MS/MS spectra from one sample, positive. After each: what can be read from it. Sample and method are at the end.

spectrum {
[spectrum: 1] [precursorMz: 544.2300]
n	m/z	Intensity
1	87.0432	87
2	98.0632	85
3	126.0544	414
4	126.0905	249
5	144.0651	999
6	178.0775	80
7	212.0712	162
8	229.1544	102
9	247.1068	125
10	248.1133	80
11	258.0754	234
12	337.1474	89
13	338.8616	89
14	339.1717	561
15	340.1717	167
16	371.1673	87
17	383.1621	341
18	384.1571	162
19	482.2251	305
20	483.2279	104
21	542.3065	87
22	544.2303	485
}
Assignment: By mass alone: 144.0651 C6H10NO3+, 87.0432 C4H7O2+. Eluted at 183 s.

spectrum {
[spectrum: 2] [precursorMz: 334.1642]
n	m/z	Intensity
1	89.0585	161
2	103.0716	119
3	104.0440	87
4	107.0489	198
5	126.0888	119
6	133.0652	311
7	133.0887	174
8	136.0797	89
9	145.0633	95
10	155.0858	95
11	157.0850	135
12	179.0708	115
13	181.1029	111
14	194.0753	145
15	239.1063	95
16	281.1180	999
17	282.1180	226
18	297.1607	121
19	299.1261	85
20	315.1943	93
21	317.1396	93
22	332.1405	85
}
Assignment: Ion formula probably C18H24NO5+. A better scan would help confirm this. Eluted at 185 s.

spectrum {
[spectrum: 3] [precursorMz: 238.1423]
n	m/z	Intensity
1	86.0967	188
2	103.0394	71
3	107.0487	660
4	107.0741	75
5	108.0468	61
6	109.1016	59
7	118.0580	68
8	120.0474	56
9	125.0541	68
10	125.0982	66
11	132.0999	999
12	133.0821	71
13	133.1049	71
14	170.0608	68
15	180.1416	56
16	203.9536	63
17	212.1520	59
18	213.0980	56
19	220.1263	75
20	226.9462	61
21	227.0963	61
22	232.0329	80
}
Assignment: Ion C13H20NO3+, likely [M+H]+ of C13H19NO3; structure open. Eluted at 122 s.

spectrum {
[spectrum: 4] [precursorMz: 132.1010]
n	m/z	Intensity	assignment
1	86.0953	999	C5H12N+ (CH2O2 lost)
2	87.0426	44	C4H7O2+ (C2H7N lost)
3	87.0998	33
4	98.9962	42
5	102.9756	55
6	104.0044	37
7	105.0691	44
8	122.0124	79
9	132.1005	726	C6H14NO2+ (precursor)
}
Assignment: Ion formula probably C6H14NO2+. A better scan would help confirm this. Estimated probability 0.51. Eluted at 126 s.

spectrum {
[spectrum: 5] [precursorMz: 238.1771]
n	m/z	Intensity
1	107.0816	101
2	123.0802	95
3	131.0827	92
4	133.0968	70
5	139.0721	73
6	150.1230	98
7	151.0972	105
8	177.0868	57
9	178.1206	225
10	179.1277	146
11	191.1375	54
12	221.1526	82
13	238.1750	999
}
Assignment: Composition C12H25NNaO2+; not identified further. Another ion of the same compound would help confirm this. Eluted at 268 s.

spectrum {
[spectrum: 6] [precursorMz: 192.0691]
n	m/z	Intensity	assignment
1	85.9625	89
2	100.9896	58
3	102.0510	105
4	104.0531	216	C4H10NS+ (C3H4O3 lost)
5	114.0919	72
6	118.0221	61
7	133.0304	203	C5H9O2S+ (C2H5NO lost)
8	143.9587	50
9	144.0647	999	C6H10NO3+ (CH4S lost)
10	145.0634	69
11	146.0618	394	C6H12NOS+ (CH2O2 lost)
12	148.1900	69
13	149.9513	69
14	150.0221	72	C4H8NO3S+ (C3H6 lost)
15	150.0570	552	C5H12NO2S+ (C2H2O lost)
16	154.9670	100
17	167.0331	80
18	169.0207	80
19	173.0736	89
20	174.0555	53
21	181.0376	72
}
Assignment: Ion formula probably C7H14NO3S+. Another ion of the same compound would help confirm this. Estimated probability 0.53. Eluted at 89 s.

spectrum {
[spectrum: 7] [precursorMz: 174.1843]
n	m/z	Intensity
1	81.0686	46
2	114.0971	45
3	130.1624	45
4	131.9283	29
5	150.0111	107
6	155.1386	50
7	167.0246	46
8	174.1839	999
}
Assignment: Ion formula probably C10H24NO+. Possibly formed in the source. Eluted at 263 s.

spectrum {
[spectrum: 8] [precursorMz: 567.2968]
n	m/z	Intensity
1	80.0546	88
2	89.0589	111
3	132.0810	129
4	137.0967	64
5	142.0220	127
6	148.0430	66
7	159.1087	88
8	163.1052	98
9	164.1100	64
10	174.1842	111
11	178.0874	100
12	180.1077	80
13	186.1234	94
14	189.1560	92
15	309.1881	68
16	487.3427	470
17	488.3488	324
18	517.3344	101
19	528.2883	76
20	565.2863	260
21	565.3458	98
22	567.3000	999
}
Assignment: By mass alone: 174.1842 C10H24NO+, 132.0810 C9H10N+, 89.0589 C4H9O2+. Commonly read as 89.0589 (polyethylene glycol unit), though other structures fit. Eluted at 262 s.

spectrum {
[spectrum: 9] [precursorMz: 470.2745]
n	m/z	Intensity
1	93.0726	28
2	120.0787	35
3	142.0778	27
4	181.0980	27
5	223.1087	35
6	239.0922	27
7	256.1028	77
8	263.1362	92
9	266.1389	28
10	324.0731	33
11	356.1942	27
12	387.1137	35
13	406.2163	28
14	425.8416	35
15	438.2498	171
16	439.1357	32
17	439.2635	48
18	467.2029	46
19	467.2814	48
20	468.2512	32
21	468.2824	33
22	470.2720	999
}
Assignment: Ion formula probably C24H40NO8+. Another ion of the same compound would help confirm this. Eluted at 145 s.

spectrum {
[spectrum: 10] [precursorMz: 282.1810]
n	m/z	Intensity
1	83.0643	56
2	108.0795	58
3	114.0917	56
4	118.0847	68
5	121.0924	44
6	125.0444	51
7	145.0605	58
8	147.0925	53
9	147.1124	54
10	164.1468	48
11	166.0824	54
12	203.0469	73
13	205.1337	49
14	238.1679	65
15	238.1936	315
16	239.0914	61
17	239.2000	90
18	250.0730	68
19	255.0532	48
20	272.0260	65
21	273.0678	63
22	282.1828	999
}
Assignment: By mass alone: 118.0847 C5H12NO2+, 114.0917 C6H12NO+, 108.0795 C7H10N+. Eluted at 125 s.

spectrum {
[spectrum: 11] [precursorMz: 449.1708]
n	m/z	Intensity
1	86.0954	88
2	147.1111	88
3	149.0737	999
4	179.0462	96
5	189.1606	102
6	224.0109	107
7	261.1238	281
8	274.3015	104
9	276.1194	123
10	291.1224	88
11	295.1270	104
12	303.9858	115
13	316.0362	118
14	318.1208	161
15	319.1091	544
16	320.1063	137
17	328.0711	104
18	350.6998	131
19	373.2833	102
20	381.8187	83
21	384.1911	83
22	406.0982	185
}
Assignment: By mass alone: 147.1111 C6H15N2O2+, 86.0954 C5H12N+. Eluted at 118 s.

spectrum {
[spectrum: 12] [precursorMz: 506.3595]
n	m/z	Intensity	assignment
1	81.0692	67	C6H9+
2	104.1065	639	C5H14NO+
3	124.9991	174	C2H6O4P+
4	131.0737	64
5	133.0952	92
6	161.1304	107	C12H17+
7	173.1321	65	C13H17+
8	184.0733	394
9	195.0070	177
10	229.2002	58
11	307.1920	68
12	313.2733	161	C19H37O3+ (C7H16NO3P lost)
13	339.2873	76	C21H39O3+ (C5H14NO3P lost)
14	369.2595	65
15	415.1902	67
16	427.2266	63
17	427.2622	76
18	433.1989	97
19	434.1913	89
20	435.1560	60
21	504.2969	58
22	506.3607	999	C26H53NO6P+ (precursor)
}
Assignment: Ion formula probably C26H53NO6P+. Class: Glycerophospholipids. Estimated probability 0.85. Eluted at 345 s.

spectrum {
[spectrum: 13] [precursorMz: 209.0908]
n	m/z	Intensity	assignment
1	84.9588	22
2	120.0796	999	C8H10N+ phenylalanine immonium
3	121.0831	186
4	131.0489	29
5	149.0598	46	C9H9O2+ (*C(Cc1ccccc1)C(=O)O)
6	152.0151	20
7	163.0861	181	C9H11N2O+ (CH2O2 lost)
8	166.0853	807	C9H12NO2+ (HNCO lost)
9	167.0899	49
10	209.0912	32	C10H13N2O3+ (precursor)
}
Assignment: Likely N-carbamoylphenylalanine, NC(=O)NC(Cc1ccccc1)C(=O)O (C10H12N2O3, [M+H]+). Class: Carboxylic acids and derivatives. Estimated probability 0.74. Eluted at 144 s.
Ranked candidates for C10H12N2O3 [M+H]+: N-carbamoylphenylalanine, NC(=O)NC(Cc1ccccc1)C(=O)O (74%); none of these (26%)

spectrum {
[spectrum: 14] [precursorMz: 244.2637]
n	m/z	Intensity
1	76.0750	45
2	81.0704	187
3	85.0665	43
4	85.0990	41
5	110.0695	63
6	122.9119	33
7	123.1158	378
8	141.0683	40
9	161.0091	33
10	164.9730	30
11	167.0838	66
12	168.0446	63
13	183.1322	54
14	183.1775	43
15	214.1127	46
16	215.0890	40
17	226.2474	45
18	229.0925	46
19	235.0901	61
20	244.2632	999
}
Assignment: Ion C15H34NO+, likely [M+H]+ of C15H33NO; structure open. Eluted at 298 s.

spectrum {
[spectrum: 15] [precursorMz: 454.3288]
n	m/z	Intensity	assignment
1	86.0942	96
2	97.1000	57	C7H13+
3	104.1062	304	C5H14NO+
4	124.9982	126	C2H6O4P+
5	135.1169	81	C10H15+
6	155.0125	72
7	184.0744	257
8	280.2614	145
9	281.2698	64
10	311.2582	753	C19H35O3+ (C3H14NO3P lost)
11	312.2630	260
12	367.1868	74
13	391.2207	116
14	406.1734	79
15	429.1721	68
16	434.2661	175
17	435.2488	57
18	440.3097	183	C21H47NO6P+ (CH2 lost)
19	447.1554	63
20	447.1902	79
21	452.2784	477
22	454.3282	999	C22H49NO6P+ (precursor)
}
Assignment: Ion formula probably C22H49NO6P+. Estimated probability 0.57. Eluted at 324 s.

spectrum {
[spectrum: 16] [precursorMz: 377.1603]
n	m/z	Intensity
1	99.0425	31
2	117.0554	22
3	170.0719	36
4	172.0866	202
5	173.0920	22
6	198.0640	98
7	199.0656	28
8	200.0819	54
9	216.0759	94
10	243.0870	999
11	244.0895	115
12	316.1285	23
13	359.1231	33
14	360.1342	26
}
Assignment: Candidate ion formulas, none certain: C18H22FN4O4+ (score 0.15, explains 94%). Eluted at 147 s.

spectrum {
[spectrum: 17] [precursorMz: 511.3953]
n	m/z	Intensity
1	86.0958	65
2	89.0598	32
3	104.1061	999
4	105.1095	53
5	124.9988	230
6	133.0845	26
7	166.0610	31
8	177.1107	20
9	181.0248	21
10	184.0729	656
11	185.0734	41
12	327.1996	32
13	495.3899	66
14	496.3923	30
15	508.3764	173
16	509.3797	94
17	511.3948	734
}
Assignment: A weak lead: LPC O-18:0, C26H56NO6P, [M+H]+. The selected precursor is its M+1 isotope peak. Estimated probability 0.59. Eluted at 393 s.

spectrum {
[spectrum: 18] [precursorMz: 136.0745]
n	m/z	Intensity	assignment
1	81.0458	88
2	91.0541	660	C7H7+ (CH3NO lost)
3	107.0496	63
4	118.0572	46
5	119.0442	49
6	121.0855	53
7	136.0754	999	C8H10NO+ (precursor)
}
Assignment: Ion formula probably C8H10NO+. A better scan would help confirm this. Estimated probability 0.60. Eluted at 119 s.

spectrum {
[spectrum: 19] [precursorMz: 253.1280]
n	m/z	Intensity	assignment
1	89.0587	999	C4H9O2+ (C6H12O5 lost)
2	103.0379	574	C4H7O3+ (C6H14O4 lost)
3	104.0400	101
4	116.0678	85
5	121.0837	246
6	122.1051	88
7	133.0843	366	C6H13O3+ (C4H8O4 lost)
8	135.0433	154	C8H7O2+ (C2H14O5 lost)
9	160.1130	91
10	194.1705	85
11	195.0647	104
12	206.1148	123
13	207.0749	91
14	207.1239	788
15	208.0035	85
16	208.1284	91
17	233.1206	98
18	234.1344	139
19	235.1198	129
20	239.1518	113
21	247.0893	95
22	253.1255	290	C10H21O7+ (precursor)
}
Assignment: Ion C10H21O7+, likely [M+H]+ of C10H20O7; structure open. Estimated probability 0.88. Eluted at 104 s.
Ranked candidates for C10H20O7 [M+H]+: O=C(CO)OCCOCCOCCOCCO (38%); CC(=O)OC(O)COCCOCCOCCO (7%); none of these (55%)

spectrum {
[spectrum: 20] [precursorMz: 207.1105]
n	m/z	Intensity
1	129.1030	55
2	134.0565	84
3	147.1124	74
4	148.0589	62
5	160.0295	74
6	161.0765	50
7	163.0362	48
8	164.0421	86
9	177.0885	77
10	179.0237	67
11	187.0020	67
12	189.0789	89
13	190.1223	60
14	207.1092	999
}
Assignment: Ion formula probably C9H16N2NaO2+. Another ion of the same compound would help confirm this. Eluted at 127 s.

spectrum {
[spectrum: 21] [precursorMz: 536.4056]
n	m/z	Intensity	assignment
1	85.1010	10
2	86.0955	28	C5H12N+
3	89.0583	65
4	104.1059	282	C5H14NO+
5	105.1088	13
6	124.9991	42	C2H6O4P+
7	133.0853	36
8	166.0878	14
9	177.1126	33
10	184.0727	146	C5H15NO4P+
11	188.1017	18
12	221.1389	21
13	254.1440	15
14	436.7762	16
15	439.2590	19
16	527.8806	32
17	528.3829	33
18	528.8809	11
19	530.3559	32
20	530.8588	21
21	534.3912	74
22	536.4068	999	C28H59NO6P+ (precursor)
}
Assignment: Probably LPC O-20:1, C28H58NO6P, as [M+H]+. Estimated probability 0.75. Eluted at 403 s.

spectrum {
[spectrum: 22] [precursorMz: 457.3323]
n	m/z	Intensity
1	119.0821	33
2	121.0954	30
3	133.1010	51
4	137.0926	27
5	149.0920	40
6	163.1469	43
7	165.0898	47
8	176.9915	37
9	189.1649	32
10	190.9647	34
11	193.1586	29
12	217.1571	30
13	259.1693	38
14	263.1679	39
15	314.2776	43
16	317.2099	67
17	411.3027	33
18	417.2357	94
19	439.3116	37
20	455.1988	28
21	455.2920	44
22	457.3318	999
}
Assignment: Ion formula probably C29H45O4+. Eluted at 356 s.

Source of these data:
Source: Homo sapiens
Mass spectrometer: maXis
Study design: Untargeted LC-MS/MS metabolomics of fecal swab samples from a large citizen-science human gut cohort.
Clinical group: unhealthy (not otherwise specified)
Extract: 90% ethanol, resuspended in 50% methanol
Material: feces
Study: AmericanGut3K dataset
Tags: Fecal
